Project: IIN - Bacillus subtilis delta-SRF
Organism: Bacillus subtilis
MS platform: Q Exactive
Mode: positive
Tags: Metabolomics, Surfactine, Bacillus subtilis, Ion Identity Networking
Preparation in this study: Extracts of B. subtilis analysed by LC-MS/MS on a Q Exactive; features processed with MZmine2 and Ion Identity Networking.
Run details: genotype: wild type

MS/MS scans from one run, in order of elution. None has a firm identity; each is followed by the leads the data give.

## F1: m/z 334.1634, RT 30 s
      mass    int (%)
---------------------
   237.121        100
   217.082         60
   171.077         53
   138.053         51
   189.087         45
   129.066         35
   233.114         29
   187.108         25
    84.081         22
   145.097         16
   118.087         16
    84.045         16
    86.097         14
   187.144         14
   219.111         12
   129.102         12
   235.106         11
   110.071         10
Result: Tentatively Thr-Asp-Val, CC(C)C(NC(=O)C(CC(=O)O)NC(=O)C(N)C(C)O)C(=O)O or a related isomer (C13H23N3O7, [M+H]+).
Fragment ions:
84.045: C4H6NO+
84.081: C5H10N+
86.097: C5H12N+
110.071: C5H8N3+
118.087: C5H12NO2+
129.066: C5H9N2O2+
129.102: C6H13N2O+
145.097: C6H13N2O2+ (C7H11NO5 lost)
171.077: C7H11N2O3+ (C6H13NO4 lost)
187.108: C8H15N2O3+ (C5H9NO4 lost)
187.144: C9H19N2O2+ (C4H5NO5 lost)
189.087: C7H13N2O4+ (C6H11NO3 lost)
217.082: C8H13N2O5+ (C5H11NO2 lost)
233.114: C9H17N2O5+ (C4H7NO2 lost)
Possible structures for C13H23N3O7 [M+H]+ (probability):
Thr-Asp-Val, CC(C)C(NC(=O)C(CC(=O)O)NC(=O)C(N)C(C)O)C(=O)O, p=0.37
other, p=0.63

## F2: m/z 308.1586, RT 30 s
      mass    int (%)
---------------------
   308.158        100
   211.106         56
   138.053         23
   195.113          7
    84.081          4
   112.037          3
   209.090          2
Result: Likely formula C13H23N3O4 ([M+Na]+, ion C13H23N3NaO4+).
Fragment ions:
84.081: C5H10N+
112.037: C3H7NNaO2+ (C10H16N2O2 lost)
138.053: C5H9NNaO2+ (C8H14N2O2 lost)
195.113: C10H15N2O2+ (C3H8NNaO2 lost)
209.090: C8H14N2NaO3+ (C5H9NO lost)
211.106: C8H16N2NaO3+ (C5H7NO lost)
308.158: C13H23N3NaO4+ (precursor)
Possible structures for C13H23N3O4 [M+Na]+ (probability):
Ala-Val-Pro, CC(N)C(=O)NC(C(=O)N1CCCC1C(=O)O)C(C)C, p=0.49
other, p=0.51

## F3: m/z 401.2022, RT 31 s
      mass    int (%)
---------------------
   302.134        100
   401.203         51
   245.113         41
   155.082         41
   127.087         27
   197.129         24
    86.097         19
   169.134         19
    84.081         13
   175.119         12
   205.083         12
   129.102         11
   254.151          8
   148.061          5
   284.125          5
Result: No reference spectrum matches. No formula scored well. Small ions: 86.097 C5H12N+, 84.081 C5H10N+. Commonly read as 86.097 (leucine or isoleucine immonium), though other structures fit.

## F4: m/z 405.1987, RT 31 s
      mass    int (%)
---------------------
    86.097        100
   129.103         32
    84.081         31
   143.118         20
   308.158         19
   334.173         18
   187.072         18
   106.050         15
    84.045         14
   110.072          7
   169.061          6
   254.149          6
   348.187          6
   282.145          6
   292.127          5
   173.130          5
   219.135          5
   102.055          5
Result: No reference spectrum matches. Candidate ion formulas, none certain: C16H29N4O8+ 0.08. Small ions: 169.061 C7H9N2O3+, 143.118 C7H15N2O+, 129.103 C6H13N2O+, 106.050 C3H8NO3+, 86.097 C5H12N+, 84.081 C5H10N+, 84.045 C4H6NO+. Commonly read as 86.097 (leucine or isoleucine immonium), 84.081 (lysine or pipecolate immonium), though other structures fit.

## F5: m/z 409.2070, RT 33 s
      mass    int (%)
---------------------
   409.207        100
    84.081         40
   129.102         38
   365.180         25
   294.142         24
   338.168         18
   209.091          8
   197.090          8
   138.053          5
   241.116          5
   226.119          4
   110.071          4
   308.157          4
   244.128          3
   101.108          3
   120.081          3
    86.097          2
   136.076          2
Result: Likely formula C17H30N4O6 ([M+Na]+, ion C17H30N4NaO6+).
Fragment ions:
84.081: C5H10N+
86.097: C5H12N+
101.108: C5H13N2+
110.071: C5H8N3+
120.081: C8H10N+
129.102: C6H13N2O+
136.076: C8H10NO+
138.053: C5H9NNaO2+
197.090: C7H14N2NaO3+
209.091: C8H14N2NaO3+
226.119: C10H16N3O3+ (C7H14NNaO3 lost)
241.116: C9H18N2NaO4+ (C8H12N2O2 lost)
294.142: C12H21N3NaO4+ (C5H9NO2 lost)
308.157: C13H23N3NaO4+ (C4H7NO2 lost)
338.168: C14H25N3NaO5+ (C3H5NO lost)
365.180: C15H26N4NaO5+ (C2H4O lost)
409.207: C17H30N4NaO6+ (precursor)
Possible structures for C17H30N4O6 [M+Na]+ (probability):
CC(NC(=O)C1CCCN1C(=O)C(NC(=O)C(N)C(C)O)C(C)C)C(=O)O (in silico), p=0.12
CC(C)C(NC(=O)C(N)C(C)O)C(=O)N1CCCC1C(=O)N(C)CC(=O)O, p=0.06
other, p=0.82

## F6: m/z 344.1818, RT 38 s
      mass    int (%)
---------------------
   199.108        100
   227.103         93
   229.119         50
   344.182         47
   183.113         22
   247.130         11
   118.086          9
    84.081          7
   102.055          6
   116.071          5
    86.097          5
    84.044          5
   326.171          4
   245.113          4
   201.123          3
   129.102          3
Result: Tentatively Pro-Glu-Val, CC(C)C(NC(=O)C(CCC(=O)O)NC(=O)C1CCCN1)C(=O)O or a related isomer (C15H25N3O6, [M+H]+). Class: Carboxylic acids and derivatives.
Fragment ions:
84.044: C4H6NO+
84.081: C5H10N+
86.097: C5H12N+
102.055: C4H8NO2+
116.071: C5H10NO2+
118.086: C5H12NO2+
183.113: C9H15N2O2+ (C6H11NO4 lost)
199.108: C9H15N2O3+ (C6H11NO3 lost)
227.103: C10H15N2O4+ (C5H11NO2 lost)
229.119: C10H17N2O4+ (C5H9NO2 lost)
247.130: C10H19N2O5+ (C5H7NO lost)
326.171: C15H24N3O5+ (H2O lost)
344.182: C15H26N3O6+ (precursor)
Possible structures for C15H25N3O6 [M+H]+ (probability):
Pro-Glu-Val, CC(C)C(NC(=O)C(CCC(=O)O)NC(=O)C1CCCN1)C(=O)O, p=0.63
other, p=0.37

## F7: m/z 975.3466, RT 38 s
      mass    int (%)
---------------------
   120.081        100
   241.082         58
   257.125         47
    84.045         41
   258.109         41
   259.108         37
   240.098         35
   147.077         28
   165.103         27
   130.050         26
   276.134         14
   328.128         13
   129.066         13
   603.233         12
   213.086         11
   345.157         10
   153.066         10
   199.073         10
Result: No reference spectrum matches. No formula scored well. Small ions: 165.103 C9H13N2O+, 153.066 C7H9N2O2+, 147.077 C5H11N2O3+, 130.050 C5H8NO3+, 129.066 C5H9N2O2+, 120.081 C8H10N+, 84.045 C4H6NO+. Commonly read as 120.081 (phenylalanine immonium), 84.045 (glutamate or glutamine fragment), though other structures fit.

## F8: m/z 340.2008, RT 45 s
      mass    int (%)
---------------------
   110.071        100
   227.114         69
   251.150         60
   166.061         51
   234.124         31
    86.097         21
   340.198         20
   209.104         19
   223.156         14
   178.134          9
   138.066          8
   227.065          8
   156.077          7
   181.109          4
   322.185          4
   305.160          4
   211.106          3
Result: Tentatively CCC(C)C(N)C(=O)NC(Cc1cnc[nH]1)C(=O)NC(C)C(=O)O or a related isomer (C15H25N5O4, [M+H]+). Class: Polypeptides.
Fragment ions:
86.097: C5H12N+
110.071: C5H8N3+
138.066: C6H8N3O+
156.077: C6H10N3O2+ (C9H16N2O2 lost)
166.061: C7H8N3O2+ (C8H18N2O2 lost)
178.134: C10H16N3+ (C5H10N2O4 lost)
181.109: C8H13N4O+ (C7H13NO3 lost)
209.104: C9H13N4O2+ (C6H13NO2 lost)
223.156: C11H19N4O+ (C4H7NO3 lost)
227.114: C9H15N4O3+ (C6H11NO lost)
234.124: C12H16N3O2+ (C3H10N2O2 lost)
251.150: C12H19N4O2+ (C3H7NO2 lost)
340.198: C15H26N5O4+ (precursor)
Possible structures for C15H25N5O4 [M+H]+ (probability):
CCC(C)C(N)C(=O)NC(Cc1cnc[nH]1)C(=O)NC(C)C(=O)O, p=0.09
CC(C)CC(N)C(=O)NC(Cc1cnc[nH]1)C(=O)NC(C)C(=O)O, p=0.05
other, p=0.86

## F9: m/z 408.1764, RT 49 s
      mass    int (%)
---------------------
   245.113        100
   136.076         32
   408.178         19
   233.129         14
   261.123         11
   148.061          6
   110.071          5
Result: [M+H]+ of C19H25N3O7; probably Tyr-Pro-Glu, NC(Cc1ccc(O)cc1)C(=O)N1CCCC1C(=O)NC(CCC(=O)O)C(=O)O or a near isomer. Class: Polypeptides.
Fragment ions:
110.071: C5H8N3+
136.076: C8H10NO+
148.061: C5H10NO4+
233.129: C13H17N2O2+ (C6H9NO5 lost)
245.113: C10H17N2O5+ (C9H9NO2 lost)
261.123: C14H17N2O3+ (C5H9NO4 lost)
408.178: C19H26N3O7+ (precursor)
Possible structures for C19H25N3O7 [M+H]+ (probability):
Tyr-Pro-Glu, NC(Cc1ccc(O)cc1)C(=O)N1CCCC1C(=O)NC(CCC(=O)O)C(=O)O, p=0.77
other, p=0.23

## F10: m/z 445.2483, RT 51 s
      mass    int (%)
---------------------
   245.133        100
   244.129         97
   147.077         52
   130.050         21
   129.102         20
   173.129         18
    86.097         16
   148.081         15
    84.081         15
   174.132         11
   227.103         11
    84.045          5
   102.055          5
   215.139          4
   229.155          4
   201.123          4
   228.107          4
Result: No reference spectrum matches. Candidate ion formulas, none certain: C20H37N4O5S+ 0.20. Small ions: 147.077 C5H11N2O3+, 130.050 C5H8NO3+, 86.097 C5H12N+, 84.081 C5H10N+, 84.045 C4H6NO+. Commonly read as 86.097 (leucine or isoleucine immonium), though other structures fit.

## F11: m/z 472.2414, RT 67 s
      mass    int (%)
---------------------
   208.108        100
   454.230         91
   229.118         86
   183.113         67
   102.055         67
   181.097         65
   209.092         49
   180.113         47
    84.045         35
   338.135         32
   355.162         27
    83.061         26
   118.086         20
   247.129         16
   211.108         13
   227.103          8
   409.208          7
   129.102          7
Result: Likely formula C20H33N5O8 ([M+H]+, ion C20H34N5O8+).
Fragment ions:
83.061: C4H7N2+
84.045: C4H6NO+
102.055: C4H8NO2+
118.086: C5H12NO2+
129.102: C6H13N2O+
180.113: C9H14N3O+
181.097: C9H13N2O2+
183.113: C9H15N2O2+
208.108: C10H14N3O2+
209.092: C10H13N2O3+
211.108: C10H15N2O3+
227.103: C10H15N2O4+
229.118: C10H17N2O4+
247.129: C10H19N2O5+
338.135: C15H20N3O6+ (C5H14N2O2 lost)
355.162: C15H23N4O6+ (C5H11NO2 lost)
409.208: C19H29N4O6+ (CH5NO2 lost)
454.230: C20H32N5O7+ (H2O lost)
Possible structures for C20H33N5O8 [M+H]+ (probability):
CC(C)C(NC(=O)C(CCC(=O)O)NC(=O)C1CCCN1C(=O)C(N)CCC(N)=O)C(=O)O (in silico), p=0.13
CC(C)C(NC(=O)C(CCC(=O)O)NC(=O)C(CCC(N)=O)NC(=O)C1CCCN1)C(=O)O (in silico), p=0.03
other, p=0.84

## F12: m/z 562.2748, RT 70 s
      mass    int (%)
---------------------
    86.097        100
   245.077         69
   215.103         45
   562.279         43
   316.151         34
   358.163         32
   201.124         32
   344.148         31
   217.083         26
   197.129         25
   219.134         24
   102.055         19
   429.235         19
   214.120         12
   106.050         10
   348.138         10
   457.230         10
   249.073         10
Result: Likely formula C23H39N5O11 ([M+H]+, ion C23H40N5O11+).
Fragment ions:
86.097: C5H12N+
102.055: C4H8NO2+
106.050: C3H8NO3+
197.129: C10H17N2O2+
201.124: C9H17N2O3+
215.103: C9H15N2O4+
217.083: C8H13N2O5+
219.134: C9H19N2O4+
245.077: C9H13N2O6+
249.073: C8H13N2O7+
316.151: C13H22N3O6+
344.148: C16H24O8+•
457.230: C20H33N4O8+ (C3H7NO3 lost)
562.279: C23H40N5O11+ (precursor)

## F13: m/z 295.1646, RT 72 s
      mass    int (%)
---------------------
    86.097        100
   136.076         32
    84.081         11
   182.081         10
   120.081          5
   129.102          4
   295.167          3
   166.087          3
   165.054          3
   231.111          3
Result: Tentatively H-Leu-Tyr-OH, CC(C)CC(N)C(=O)NC(Cc1ccc(O)cc1)C(=O)O or a related isomer (C15H22N2O4, [M+H]+).
Fragment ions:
84.081: C5H10N+
86.097: C5H12N+
120.081: C8H10N+ (C7H13NO4 lost)
129.102: C6H13N2O+ (C9H10O3 lost)
136.076: C8H10NO+ (C7H13NO3 lost)
182.081: C9H12NO3+ (C6H11NO lost)
295.167: C15H23N2O4+ (precursor)
Possible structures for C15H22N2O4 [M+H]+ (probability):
H-Leu-Tyr-OH, CC(C)CC(N)C(=O)NC(Cc1ccc(O)cc1)C(=O)O, p=0.63
Ile-Tyr, CCC(C)C(N)C(=O)NC(Cc1ccc(O)cc1)C(=O)O, p=0.11
other, p=0.26

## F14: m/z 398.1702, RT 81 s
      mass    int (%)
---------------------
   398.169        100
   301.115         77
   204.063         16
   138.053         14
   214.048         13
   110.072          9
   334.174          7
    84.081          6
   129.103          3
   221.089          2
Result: Tentatively Pro-Tyr-Pro, O=C(NC(Cc1ccc(O)cc1)C(=O)N1CCCC1C(=O)O)C1CCCN1 or a related isomer (C19H25N3O5, [M+Na]+).
Fragment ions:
84.081: C5H10N+
110.072: C5H8N3+
138.053: C5H9NNaO2+
204.063: C9H11NNaO3+ (C10H14N2O2 lost)
214.048: C10H9NNaO3+ (C9H16N2O2 lost)
301.115: C14H18N2NaO4+ (C5H7NO lost)
398.169: C19H25N3NaO5+ (precursor)
Possible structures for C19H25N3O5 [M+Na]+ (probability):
Pro-Tyr-Pro, O=C(NC(Cc1ccc(O)cc1)C(=O)N1CCCC1C(=O)O)C1CCCN1, p=0.65
other, p=0.35

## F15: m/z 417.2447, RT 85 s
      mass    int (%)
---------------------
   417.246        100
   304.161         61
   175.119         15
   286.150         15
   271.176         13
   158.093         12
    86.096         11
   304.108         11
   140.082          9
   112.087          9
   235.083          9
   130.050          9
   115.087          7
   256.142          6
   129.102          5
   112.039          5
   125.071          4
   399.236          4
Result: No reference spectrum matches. Candidate ion formulas, none certain: C17H33N6O6+ 0.08. Small ions: 158.093 C6H12N3O2+, 140.082 C6H10N3O+, 130.050 C5H8NO3+, 115.087 C5H11N2O+, 112.087 C5H10N3+, 112.039 C5H6NO2+, 86.096 C5H12N+. Commonly read as 86.096 (leucine or isoleucine immonium), though other structures fit.

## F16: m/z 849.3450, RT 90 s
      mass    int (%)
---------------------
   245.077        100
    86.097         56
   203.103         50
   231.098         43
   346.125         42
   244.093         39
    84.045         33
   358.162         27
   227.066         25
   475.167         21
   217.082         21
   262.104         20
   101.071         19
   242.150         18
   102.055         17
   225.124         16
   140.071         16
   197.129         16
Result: Likely formula C33H52N8O18 ([M+H]+, ion C33H53N8O18+).
Fragment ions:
84.045: C4H6NO+
86.097: C5H12N+
101.071: C4H9N2O+
102.055: C4H8NO2+
140.071: C7H10NO2+
197.129: C10H17N2O2+
203.103: C8H15N2O4+
225.124: C11H17N2O3+
227.066: C9H11N2O5+
231.098: C9H15N2O5+
242.150: C11H20N3O3+
244.093: C9H14N3O5+
245.077: C9H13N2O6+

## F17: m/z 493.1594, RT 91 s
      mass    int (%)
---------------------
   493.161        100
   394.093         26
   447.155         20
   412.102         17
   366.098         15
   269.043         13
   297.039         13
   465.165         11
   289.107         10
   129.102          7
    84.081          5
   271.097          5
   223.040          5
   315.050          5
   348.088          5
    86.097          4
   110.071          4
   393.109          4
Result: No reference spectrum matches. Candidate ion formulas, none certain: C26H25N2O8+ 0.70. If C26H25N2O8+: peaks explained: 465.165 C25H25N2O7+, 447.155 C25H23N2O6+, 412.102 C21H18NO8+, 394.093 C21H16NO7+, 393.109 C21H17N2O6+, 366.098 C20H16NO6+, 348.088 C20H14NO5+, 315.050 C16H11O7+, 297.039 C16H9O6+, 289.107 C16H17O5+, 271.097 C16H15O4+, 269.043 C15H9O5+, 129.102 C6H13N2O+, 86.097 C5H12N+, 84.081 C5H10N+. Precursor loses CO to 465.165, CH2O2 to 447.155.

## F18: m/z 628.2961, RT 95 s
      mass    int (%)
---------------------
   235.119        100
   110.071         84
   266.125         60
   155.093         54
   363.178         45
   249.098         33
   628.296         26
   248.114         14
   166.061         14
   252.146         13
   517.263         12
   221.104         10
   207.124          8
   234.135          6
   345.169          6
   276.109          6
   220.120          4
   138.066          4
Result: Likely formula C27H37N11O7 ([M+H]+, ion C27H38N11O7+).
Fragment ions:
110.071: C5H8N3+
138.066: C6H8N3O+
155.093: C6H11N4O+
166.061: C7H8N3O2+
207.124: C10H15N4O+
220.120: C10H14N5O+
221.104: C10H13N4O2+
517.263: C22H33N10O5+ (C5H5NO2 lost)
628.296: C27H38N11O7+ (precursor)
Possible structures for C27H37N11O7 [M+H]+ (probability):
NC(=O)CCC1NC(=O)C(Cc2cnc[nH]2)NC(=O)C2CCCN2C(=O)C(CCC(N)=O)NC(=O)C(Cc2cnc[nH]2)NC1=O (in silico), p=0.20
other, p=0.80

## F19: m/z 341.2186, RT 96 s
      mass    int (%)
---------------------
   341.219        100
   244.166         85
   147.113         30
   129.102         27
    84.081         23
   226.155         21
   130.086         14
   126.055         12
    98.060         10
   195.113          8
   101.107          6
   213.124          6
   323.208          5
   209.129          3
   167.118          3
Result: Tentatively prolylprolyllysine, NCCCCC(NC(=O)C1CCCN1C(=O)C1CCCN1)C(=O)O or a related isomer (C16H28N4O4, [M+H]+). Class: Polypeptides.
Fragment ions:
84.081: C5H10N+
98.060: C5H8NO+
101.107: C5H13N2+
126.055: C6H8NO2+
129.102: C6H13N2O+
130.086: C6H12NO2+
147.113: C6H15N2O2+ (C10H14N2O2 lost)
195.113: C10H15N2O2+ (C6H14N2O2 lost)
213.124: C10H17N2O3+ (C6H12N2O lost)
226.155: C11H20N3O2+ (C5H9NO2 lost)
244.166: C11H22N3O3+ (C5H7NO lost)
323.208: C16H27N4O3+ (H2O lost)
341.219: C16H29N4O4+ (precursor)
Possible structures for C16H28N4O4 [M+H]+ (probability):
prolylprolyllysine, NCCCCC(NC(=O)C1CCCN1C(=O)C1CCCN1)C(=O)O, p=0.57
other, p=0.43

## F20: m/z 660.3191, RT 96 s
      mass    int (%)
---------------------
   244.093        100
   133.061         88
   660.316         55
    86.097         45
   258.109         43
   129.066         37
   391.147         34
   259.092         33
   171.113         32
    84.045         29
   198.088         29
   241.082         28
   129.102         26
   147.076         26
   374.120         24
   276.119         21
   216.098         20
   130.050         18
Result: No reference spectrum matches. No formula scored well. Small ions: 147.076 C5H11N2O3+, 130.050 C5H8NO3+, 129.066 C5H9N2O2+, 86.097 C5H12N+, 84.045 C4H6NO+. Commonly read as 86.097 (leucine or isoleucine immonium), 84.045 (glutamate or glutamine fragment), though other structures fit.

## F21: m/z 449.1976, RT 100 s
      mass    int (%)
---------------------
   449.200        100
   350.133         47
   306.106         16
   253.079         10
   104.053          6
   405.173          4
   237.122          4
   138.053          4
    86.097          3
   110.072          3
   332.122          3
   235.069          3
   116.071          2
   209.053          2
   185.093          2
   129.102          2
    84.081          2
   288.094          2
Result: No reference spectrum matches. No formula scored well. Small ions: 116.071 C5H10NO2+, 86.097 C5H12N+.

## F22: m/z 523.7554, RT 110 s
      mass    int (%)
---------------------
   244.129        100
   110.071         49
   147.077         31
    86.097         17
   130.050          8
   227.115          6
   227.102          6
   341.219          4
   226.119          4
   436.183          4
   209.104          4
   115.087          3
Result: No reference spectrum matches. No formula scored well. Small ions: 147.077 C5H11N2O3+, 130.050 C5H8NO3+, 86.097 C5H12N+. Commonly read as 86.097 (leucine or isoleucine immonium), though other structures fit.

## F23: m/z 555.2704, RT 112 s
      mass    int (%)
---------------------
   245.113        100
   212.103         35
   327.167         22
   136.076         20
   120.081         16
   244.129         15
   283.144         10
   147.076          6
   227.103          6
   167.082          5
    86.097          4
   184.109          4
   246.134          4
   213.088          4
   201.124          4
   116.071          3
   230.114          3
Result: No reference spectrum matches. No formula scored well. Small ions: 167.082 C8H11N2O2+, 147.076 C5H11N2O3+, 120.081 C8H10N+. Commonly read as 120.081 (phenylalanine immonium), though other structures fit.

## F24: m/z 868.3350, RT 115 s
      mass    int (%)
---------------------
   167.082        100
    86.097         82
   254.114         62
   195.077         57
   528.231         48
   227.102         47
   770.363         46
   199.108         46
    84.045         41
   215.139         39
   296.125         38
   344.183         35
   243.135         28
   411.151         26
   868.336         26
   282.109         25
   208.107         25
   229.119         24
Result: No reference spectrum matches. No formula scored well. Small ions: 86.097 C5H12N+, 84.045 C4H6NO+. Commonly read as 86.097 (leucine or isoleucine immonium), 84.045 (glutamate or glutamine fragment), though other structures fit.

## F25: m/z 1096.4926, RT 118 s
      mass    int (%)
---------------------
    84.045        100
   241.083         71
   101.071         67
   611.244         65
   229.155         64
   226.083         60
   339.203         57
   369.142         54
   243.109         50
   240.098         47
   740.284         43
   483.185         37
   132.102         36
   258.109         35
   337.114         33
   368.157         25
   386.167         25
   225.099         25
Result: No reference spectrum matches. No formula scored well. Small ions: 101.071 C4H9N2O+, 84.045 C4H6NO+. Commonly read as 84.045 (glutamate or glutamine fragment), though other structures fit.
